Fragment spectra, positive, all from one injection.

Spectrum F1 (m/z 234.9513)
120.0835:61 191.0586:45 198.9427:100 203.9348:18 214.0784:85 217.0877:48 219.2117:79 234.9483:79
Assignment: Reads as inorganic or metal-containing ion. This scan alone may not settle the call. RT 1.3 min.

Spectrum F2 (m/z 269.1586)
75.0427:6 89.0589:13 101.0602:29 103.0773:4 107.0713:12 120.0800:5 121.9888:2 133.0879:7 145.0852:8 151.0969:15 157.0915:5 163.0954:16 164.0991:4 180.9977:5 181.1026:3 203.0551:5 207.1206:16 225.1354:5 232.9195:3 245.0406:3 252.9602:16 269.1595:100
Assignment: By mass alone: 103.0773 C5H11O2+, 89.0589 C4H9O2+, 75.0427 C3H7O2+. RT 1.3 min.

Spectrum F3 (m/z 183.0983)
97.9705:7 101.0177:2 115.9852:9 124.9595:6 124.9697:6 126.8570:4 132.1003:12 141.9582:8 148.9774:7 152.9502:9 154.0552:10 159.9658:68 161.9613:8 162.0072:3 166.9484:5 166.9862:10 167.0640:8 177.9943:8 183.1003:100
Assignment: Reads as inorganic or metal-containing ion. This scan alone may not settle the call. RT 1.4 min.

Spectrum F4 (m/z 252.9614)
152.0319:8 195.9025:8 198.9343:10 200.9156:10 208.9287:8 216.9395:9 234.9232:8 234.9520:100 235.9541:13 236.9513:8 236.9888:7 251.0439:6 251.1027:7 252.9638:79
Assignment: Reads as inorganic or metal-containing ion. RT 1.4 min.

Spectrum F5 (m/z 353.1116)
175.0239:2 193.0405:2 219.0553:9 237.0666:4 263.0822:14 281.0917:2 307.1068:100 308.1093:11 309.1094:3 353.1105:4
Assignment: Losses from the precursor: CH2O2 to 307.1068. Ion formula probably C19H17N2O5+. This scan alone may not settle the call. RT 1.4 min.

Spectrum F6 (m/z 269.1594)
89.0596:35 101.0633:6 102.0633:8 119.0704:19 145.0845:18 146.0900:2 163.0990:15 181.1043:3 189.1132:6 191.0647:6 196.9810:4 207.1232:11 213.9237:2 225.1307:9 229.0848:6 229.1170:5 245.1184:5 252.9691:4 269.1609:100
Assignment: Likely formula C11H24O7 ([M+H]+, ion C11H25O7+). RT 1.4 min.
Chance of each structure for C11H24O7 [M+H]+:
OCCOCCOCCOCOCCOCCO (0.11)
1,3-bis[2-(2-hydroxyethoxy)ethoxy]propan-2-ol, OCCOCCOCC(O)COCCOCCO (0.08)
OCCOCCOCCOCC(CO)(CO)CO (0.06)
OCCOCCOCCOCCOCC(O)CO (0.05)
other (0.70)

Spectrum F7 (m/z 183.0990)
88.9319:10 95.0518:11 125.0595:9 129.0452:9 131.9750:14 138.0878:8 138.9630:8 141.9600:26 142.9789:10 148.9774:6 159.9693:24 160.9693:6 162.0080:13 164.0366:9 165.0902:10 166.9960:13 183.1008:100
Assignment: Reads as inorganic or metal-containing ion. This scan alone may not settle the call. RT 1.4 min.

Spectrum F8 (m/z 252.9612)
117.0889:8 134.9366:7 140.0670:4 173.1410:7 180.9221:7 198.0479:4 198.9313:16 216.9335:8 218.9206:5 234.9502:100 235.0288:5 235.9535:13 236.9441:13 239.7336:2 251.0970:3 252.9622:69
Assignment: Reads as inorganic or metal-containing ion. RT 1.4 min.

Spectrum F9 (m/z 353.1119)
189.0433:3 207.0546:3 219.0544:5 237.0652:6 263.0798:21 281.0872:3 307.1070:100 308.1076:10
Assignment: Losses from the precursor: CH2O2 to 307.1070. Ion formula probably C19H17N2O5+. This scan alone may not settle the call. RT 1.4 min.

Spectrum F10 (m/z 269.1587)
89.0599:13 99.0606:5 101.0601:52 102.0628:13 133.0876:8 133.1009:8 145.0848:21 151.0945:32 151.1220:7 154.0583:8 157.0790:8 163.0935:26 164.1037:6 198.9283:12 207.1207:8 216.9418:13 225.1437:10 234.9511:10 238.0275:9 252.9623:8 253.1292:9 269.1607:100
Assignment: Ion formula probably C11H25O7+. This scan alone may not settle the call. RT 1.4 min.

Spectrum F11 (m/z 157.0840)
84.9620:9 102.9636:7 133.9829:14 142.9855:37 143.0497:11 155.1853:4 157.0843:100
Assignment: Reads as inorganic or metal-containing ion. This scan alone may not settle the call. RT 1.4 min.

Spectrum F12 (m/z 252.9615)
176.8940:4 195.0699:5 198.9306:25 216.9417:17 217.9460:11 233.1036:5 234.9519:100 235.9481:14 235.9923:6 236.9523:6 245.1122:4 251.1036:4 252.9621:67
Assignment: Reads as inorganic or metal-containing ion. RT 1.4 min.

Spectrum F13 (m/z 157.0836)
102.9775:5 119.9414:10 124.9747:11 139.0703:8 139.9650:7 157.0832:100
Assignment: Ion formula probably C6H14NaO3+. This ion alone may not settle the call. RT 1.4 min.

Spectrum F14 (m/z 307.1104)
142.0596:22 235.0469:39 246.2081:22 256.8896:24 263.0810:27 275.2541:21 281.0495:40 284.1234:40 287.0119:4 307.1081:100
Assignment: Ion formula probably C18H15N2O3+. May be an in-source fragment. Much of the strong signal is not assigned to this ion. RT 1.5 min.

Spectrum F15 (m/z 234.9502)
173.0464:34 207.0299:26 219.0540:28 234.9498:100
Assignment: Reads as inorganic or metal-containing ion. This scan alone may not settle the call. RT 1.5 min.

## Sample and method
Organism or sample type: Homo sapiens
Mass spectrometer: maXis
Preparation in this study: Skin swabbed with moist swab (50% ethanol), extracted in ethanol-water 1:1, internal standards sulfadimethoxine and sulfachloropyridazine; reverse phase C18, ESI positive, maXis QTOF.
Method: C18 reverse phase, ESI positive, maXis
Material: facial skin swab
Clinical group: healthy
Extract: ethanol-water 1:1
Data set: Shiseido skin samples
